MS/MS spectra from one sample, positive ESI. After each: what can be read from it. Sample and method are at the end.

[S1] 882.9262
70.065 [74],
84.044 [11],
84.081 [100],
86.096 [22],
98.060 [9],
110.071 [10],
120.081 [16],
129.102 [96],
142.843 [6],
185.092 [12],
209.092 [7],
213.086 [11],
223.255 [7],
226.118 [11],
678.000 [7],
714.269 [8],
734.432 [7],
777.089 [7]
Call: Fragments with one fitting formula: 129.102 C6H13N2O+, 120.081 C8H10N+, 110.071 C5H8N3+, 98.060 C5H8NO+, 86.096 C5H12N+, 84.081 C5H10N+, 84.044 C4H6NO+, 70.065 C4H8N+. Commonly read as 120.081 (phenylalanine immonium), 86.096 (leucine or isoleucine immonium), 84.081 (lysine or pipecolate immonium), though other structures fit. Formula: undetermined. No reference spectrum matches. Retention time: 3.9 min.

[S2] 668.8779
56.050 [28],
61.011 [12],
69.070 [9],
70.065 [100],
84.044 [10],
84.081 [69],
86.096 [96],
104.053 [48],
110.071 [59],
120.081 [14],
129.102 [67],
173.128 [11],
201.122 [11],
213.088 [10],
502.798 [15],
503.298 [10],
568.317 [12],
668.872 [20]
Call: Fragments with one fitting formula: 173.128 C8H17N2O2+, 129.102 C6H13N2O+, 120.081 C8H10N+, 110.071 C5H8N3+, 86.096 C5H12N+, 84.081 C5H10N+, 84.044 C4H6NO+, 70.065 C4H8N+, 69.070 C5H9+, 56.050 C3H6N+. Commonly read as 110.071 (histidine immonium), 86.096 (leucine or isoleucine immonium), 84.081 (lysine or pipecolate immonium), though other structures fit. Formula: undetermined. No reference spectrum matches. Retention time: 3.9 min.

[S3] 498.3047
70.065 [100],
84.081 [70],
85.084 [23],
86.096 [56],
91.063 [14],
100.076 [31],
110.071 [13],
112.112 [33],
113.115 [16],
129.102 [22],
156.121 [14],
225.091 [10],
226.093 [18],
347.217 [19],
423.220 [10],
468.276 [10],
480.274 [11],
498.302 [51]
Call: Fragments with one fitting formula: 129.102 C6H13N2O+, 112.112 C7H14N+, 110.071 C5H8N3+, 100.076 C5H10NO+, 86.096 C5H12N+, 84.081 C5H10N+, 70.065 C4H8N+. Commonly read as 86.096 (leucine or isoleucine immonium), 84.081 (lysine or pipecolate immonium), 70.065 (proline immonium), though other structures fit. Formula: undetermined. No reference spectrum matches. Retention time: 3.8 min.

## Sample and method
Source: Mus musculus
Instrument: Q Exactive
Run details: material: cecum; extract: 70% methanol; genotype: Baat knockout
Study: BAAT knockout mouse metabolome
Keywords: Mouse, bile acid, BAAT
MassIVE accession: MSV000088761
